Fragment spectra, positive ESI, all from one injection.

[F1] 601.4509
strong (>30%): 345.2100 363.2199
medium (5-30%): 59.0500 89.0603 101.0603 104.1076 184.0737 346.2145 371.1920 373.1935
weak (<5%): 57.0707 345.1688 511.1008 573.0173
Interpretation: Small ions: 104.1076 C5H14NO+, 101.0603 C5H9O2+, 89.0603 C4H9O2+. RT 33.2 min.

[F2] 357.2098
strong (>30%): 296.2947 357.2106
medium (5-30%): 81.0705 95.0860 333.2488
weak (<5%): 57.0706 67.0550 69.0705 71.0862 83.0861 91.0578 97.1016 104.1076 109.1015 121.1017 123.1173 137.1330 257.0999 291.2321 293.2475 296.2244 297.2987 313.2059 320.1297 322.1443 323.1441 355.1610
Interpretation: Small ions: 109.1015 C8H13+, 97.1016 C7H13+, 95.0860 C7H11+, 83.0861 C6H11+, 81.0705 C6H9+, 71.0862 C5H11+, 69.0705 C5H9+, 67.0550 C5H7+, 57.0706 C4H9+. RT 33.2 min.

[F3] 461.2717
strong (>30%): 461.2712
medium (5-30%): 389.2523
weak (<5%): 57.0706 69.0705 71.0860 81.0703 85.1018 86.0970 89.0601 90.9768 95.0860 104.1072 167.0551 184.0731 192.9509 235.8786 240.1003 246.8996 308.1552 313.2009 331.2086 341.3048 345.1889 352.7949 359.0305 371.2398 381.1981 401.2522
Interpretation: Neutral losses: C2H4O2 to 401.2522. Small ions: 104.1072 C5H14NO+, 95.0860 C7H11+, 89.0601 C4H9O2+, 86.0970 C5H12N+, 85.1018 C6H13+, 81.0703 C6H9+, 71.0860 C5H11+, 69.0705 C5H9+, 57.0706 C4H9+. RT 33.2 min.

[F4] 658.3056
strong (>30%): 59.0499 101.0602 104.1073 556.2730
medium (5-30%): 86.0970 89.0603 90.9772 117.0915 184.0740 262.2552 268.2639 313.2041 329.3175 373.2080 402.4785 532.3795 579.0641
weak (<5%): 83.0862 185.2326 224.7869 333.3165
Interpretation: Small ions: 117.0915 C6H13O2+, 104.1073 C5H14NO+, 101.0602 C5H9O2+, 89.0603 C4H9O2+, 86.0970 C5H12N+. RT 33.3 min.

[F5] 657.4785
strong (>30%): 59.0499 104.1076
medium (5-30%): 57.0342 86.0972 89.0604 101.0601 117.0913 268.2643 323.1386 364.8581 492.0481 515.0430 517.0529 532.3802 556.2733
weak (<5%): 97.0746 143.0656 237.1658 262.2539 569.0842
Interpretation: Tentatively PPG (11), CC(O)COC(C)COC(C)COC(C)COC(C)COC(C)COC(C)COC(C)COC(C)COC(C)COC(C)CO (C33H68O12, [M+H]+). Likely class: Organooxygen compounds. This scan alone may not settle the call. RT 33.4 min.
Candidates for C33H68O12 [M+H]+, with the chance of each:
- PPG (11), CC(O)COC(C)COC(C)COC(C)COC(C)COC(C)COC(C)COC(C)COC(C)COC(C)COC(C)CO 0.64
- none of these 0.36
Annotated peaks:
- 57.0342 = C3H5O+
- 59.0499 = C3H7O+
- 89.0604 = C4H9O2+
- 101.0601 = C5H9O2+
- 117.0913 = C6H13O2+

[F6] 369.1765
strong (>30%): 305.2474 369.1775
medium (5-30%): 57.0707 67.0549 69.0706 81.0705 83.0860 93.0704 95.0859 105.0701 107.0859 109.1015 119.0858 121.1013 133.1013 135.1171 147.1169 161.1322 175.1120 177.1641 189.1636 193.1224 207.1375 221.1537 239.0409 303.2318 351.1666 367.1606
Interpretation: Neutral losses: H2O to 351.1666. Small ions: 147.1169 C11H15+, 135.1171 C10H15+, 133.1013 C10H13+, 121.1013 C9H13+, 119.0858 C9H11+, 109.1015 C8H13+, 107.0859 C8H11+, 105.0701 C8H9+, 95.0859 C7H11+, 93.0704 C7H9+, 83.0860 C6H11+, 81.0705 C6H9+, 69.0706 C5H9+, 67.0549 C5H7+. RT 33.5 min.

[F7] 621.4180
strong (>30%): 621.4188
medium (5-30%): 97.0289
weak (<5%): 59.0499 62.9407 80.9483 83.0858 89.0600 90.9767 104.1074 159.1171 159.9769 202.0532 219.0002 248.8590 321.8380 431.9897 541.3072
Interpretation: Tentatively CC(O)COC(C)COC(C)COC(C)COC(C)COCC(C)OCC(C)OCC(C)OCC(C)OCC(C)O or a related isomer (C30H62O11, [M+Na]+). This ion alone may not settle the call. RT 33.5 min.
Annotated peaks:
- 59.0499 = C3H7O+
- 83.0858 = C6H11+
- 89.0600 = C4H9O2+
- 97.0289 = C5H5O2+
- 621.4188 = C30H62NaO11+ (precursor)

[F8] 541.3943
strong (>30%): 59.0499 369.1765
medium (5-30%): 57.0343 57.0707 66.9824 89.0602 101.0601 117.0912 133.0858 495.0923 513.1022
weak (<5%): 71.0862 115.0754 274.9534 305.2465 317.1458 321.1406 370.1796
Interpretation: Tentatively PPG (9), CC(O)COC(C)COC(C)COC(C)COC(C)COC(C)COC(C)COC(C)COC(C)CO (C27H56O10, [M+H]+). Likely class: Organooxygen compounds. RT 33.5 min.
Candidates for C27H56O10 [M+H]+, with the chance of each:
- PPG (9), CC(O)COC(C)COC(C)COC(C)COC(C)COC(C)COC(C)COC(C)COC(C)CO 0.59
- none of these 0.41
Annotated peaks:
- 57.0343 = C3H5O+
- 57.0707 = C4H9+
- 59.0499 = C3H7O+
- 71.0862 = C5H11+
- 89.0602 = C4H9O2+
- 101.0601 = C5H9O2+
- 117.0912 = C6H13O2+
- 133.0858 = C6H13O3+

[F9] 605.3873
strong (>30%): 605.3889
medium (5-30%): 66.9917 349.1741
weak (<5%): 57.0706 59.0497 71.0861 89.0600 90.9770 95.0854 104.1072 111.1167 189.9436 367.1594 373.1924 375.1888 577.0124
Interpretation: Small ions: 111.1167 C8H15+, 104.1072 C5H14NO+, 95.0854 C7H11+, 89.0600 C4H9O2+, 71.0861 C5H11+, 59.0497 C3H7O+, 57.0706 C4H9+. RT 33.6 min.

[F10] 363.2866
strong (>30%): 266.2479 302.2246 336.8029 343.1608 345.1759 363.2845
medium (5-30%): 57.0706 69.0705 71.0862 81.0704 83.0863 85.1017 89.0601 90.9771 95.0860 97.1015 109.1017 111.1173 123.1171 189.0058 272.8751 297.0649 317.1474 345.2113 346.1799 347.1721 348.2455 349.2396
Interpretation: Tentative composition C21H40NaO3+. Possibly formed in the source. Much of the strong signal is not assigned to this ion. RT 33.9 min.

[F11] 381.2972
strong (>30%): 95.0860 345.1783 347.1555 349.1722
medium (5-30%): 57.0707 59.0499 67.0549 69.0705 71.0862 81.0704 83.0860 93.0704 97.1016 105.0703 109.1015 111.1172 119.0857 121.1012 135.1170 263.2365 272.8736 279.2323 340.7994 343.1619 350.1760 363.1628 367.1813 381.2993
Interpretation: The ion is C21H42NaO4+. This ion alone may not settle the call. RT 33.9 min.

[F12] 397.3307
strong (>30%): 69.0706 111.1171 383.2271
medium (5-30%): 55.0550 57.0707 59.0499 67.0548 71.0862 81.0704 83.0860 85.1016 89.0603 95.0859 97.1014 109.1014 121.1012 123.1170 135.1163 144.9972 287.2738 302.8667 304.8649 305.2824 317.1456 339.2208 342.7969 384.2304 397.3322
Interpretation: Likely formula C24H44O4 ([M+H]+, ion C24H45O4+). RT 34.0 min.
Annotated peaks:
- 55.0550 = C4H7+
- 57.0707 = C4H9+
- 59.0499 = C3H7O+
- 67.0548 = C5H7+
- 69.0706 = C5H9+
- 71.0862 = C5H11+
- 81.0704 = C6H9+
- 83.0860 = C6H11+
- 85.1016 = C6H13+
- 95.0859 = C7H11+
- 97.1014 = C7H13+
- 109.1014 = C8H13+
- 111.1171 = C8H15+
- 121.1012 = C9H13+
- 123.1170 = C9H15+
- 135.1163 = C10H15+
- 287.2738 = C21H35+
- 397.3322 = C24H45O4+ (precursor)

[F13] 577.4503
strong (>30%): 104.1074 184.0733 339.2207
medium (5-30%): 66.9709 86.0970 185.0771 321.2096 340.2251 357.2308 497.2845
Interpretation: Small ions: 104.1074 C5H14NO+, 86.0970 C5H12N+. RT 34.1 min.

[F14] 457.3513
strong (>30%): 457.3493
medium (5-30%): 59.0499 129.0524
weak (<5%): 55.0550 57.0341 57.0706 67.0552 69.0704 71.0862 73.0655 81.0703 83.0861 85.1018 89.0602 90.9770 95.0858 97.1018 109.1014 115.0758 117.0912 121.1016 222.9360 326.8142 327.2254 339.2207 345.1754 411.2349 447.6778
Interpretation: Small ions: 121.1016 C9H13+, 117.0912 C6H13O2+, 115.0758 C6H11O2+, 109.1014 C8H13+, 97.1018 C7H13+, 95.0858 C7H11+, 89.0602 C4H9O2+, 85.1018 C6H13+, 83.0861 C6H11+, 81.0703 C6H9+, 73.0655 C4H9O+, 71.0862 C5H11+, 69.0704 C5H9+, 59.0499 C3H7O+, 57.0706 C4H9+, 57.0341 C3H5O+. RT 34.1 min.

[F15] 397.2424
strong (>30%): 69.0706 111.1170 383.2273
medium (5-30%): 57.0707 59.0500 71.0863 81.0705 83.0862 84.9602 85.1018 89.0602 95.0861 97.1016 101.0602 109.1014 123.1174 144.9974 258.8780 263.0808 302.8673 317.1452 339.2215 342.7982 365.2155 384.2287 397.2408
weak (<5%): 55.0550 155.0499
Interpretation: Small ions: 123.1174 C9H15+, 111.1170 C8H15+, 109.1014 C8H13+, 101.0602 C5H9O2+, 97.1016 C7H13+, 95.0861 C7H11+, 89.0602 C4H9O2+, 85.1018 C6H13+, 83.0862 C6H11+, 81.0705 C6H9+, 71.0863 C5H11+, 69.0706 C5H9+. Formula candidates: C18H37O9+, score 0.48. RT 34.1 min.

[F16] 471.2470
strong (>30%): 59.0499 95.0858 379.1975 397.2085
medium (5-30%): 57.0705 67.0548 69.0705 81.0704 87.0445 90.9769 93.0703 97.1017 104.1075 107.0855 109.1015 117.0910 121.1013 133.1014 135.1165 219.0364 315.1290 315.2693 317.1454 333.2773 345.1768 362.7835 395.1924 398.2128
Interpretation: Small ions: 133.1014 C10H13+, 121.1013 C9H13+, 117.0910 C6H13O2+, 109.1015 C8H13+, 107.0855 C8H11+, 104.1075 C5H14NO+, 97.1017 C7H13+, 95.0858 C7H11+, 93.0703 C7H9+, 87.0445 C4H7O2+, 81.0704 C6H9+, 69.0705 C5H9+, 67.0548 C5H7+, 57.0705 C4H9+. RT 34.4 min.

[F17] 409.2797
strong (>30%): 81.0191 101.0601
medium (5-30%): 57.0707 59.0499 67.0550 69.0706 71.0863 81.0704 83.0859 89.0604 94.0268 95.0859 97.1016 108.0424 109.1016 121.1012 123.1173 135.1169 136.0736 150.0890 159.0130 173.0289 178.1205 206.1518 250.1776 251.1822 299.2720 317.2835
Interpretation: Likely formula C20H40O8 ([M+H]+, ion C20H41O8+). Likely class: Carboxylic acids and derivatives. This scan alone may not settle the call. RT 34.5 min.
Annotated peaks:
- 57.0707 = C4H9+
- 59.0499 = C3H7O+
- 67.0550 = C5H7+
- 69.0706 = C5H9+
- 71.0863 = C5H11+
- 81.0191 = CH5O4+
- 81.0704 = C6H9+
- 83.0859 = C6H11+
- 89.0604 = C4H9O2+
- 95.0859 = C7H11+
- 97.1016 = C7H13+
- 101.0601 = C5H9O2+
- 109.1016 = C8H13+
- 121.1012 = C9H13+
- 123.1173 = C9H15+
- 135.1169 = C10H15+
- 159.0130 = C2H7O8+
- 173.0289 = C3H9O8+

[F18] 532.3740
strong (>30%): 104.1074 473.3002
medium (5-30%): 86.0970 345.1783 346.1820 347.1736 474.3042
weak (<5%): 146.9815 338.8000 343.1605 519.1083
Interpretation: A weak lead: LPC O-18:0, C26H56NO6P, [M+Na]+. RT 34.5 min.
Annotated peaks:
- 86.0970 = C5H12N+
- 104.1074 = C5H14NO+
- 146.9815 = C2H5NaO4P+
- 473.3002 = C23H47NaO6P+

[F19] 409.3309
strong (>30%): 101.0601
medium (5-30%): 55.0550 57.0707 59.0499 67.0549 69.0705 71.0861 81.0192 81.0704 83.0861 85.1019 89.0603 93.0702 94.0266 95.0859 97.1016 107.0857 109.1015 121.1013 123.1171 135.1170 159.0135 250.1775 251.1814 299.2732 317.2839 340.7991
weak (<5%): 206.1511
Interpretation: Likely formula C25H44O4 ([M+H]+, ion C25H45O4+). RT 34.5 min.
Annotated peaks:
- 55.0550 = C4H7+
- 57.0707 = C4H9+
- 59.0499 = C3H7O+
- 67.0549 = C5H7+
- 69.0705 = C5H9+
- 71.0861 = C5H11+
- 81.0192 = CH5O4+
- 81.0704 = C6H9+
- 83.0861 = C6H11+
- 85.1019 = C6H13+
- 93.0702 = C7H9+
- 95.0859 = C7H11+
- 97.1016 = C7H13+
- 101.0601 = C5H9O2+
- 107.0857 = C8H11+
- 109.1015 = C8H13+
- 121.1013 = C9H13+
- 123.1171 = C9H15+
- 135.1170 = C10H15+
- 299.2732 = C22H35+
- 317.2839 = C22H37O+

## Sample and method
Organism: Bathymodiolus puteoserpentis
Instrument: Q Exactive
Study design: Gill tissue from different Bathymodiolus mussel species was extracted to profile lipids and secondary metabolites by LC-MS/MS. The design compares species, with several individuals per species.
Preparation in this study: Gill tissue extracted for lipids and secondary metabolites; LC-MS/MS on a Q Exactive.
Material: gill tissue
Dataset: Bathymodiolus comp
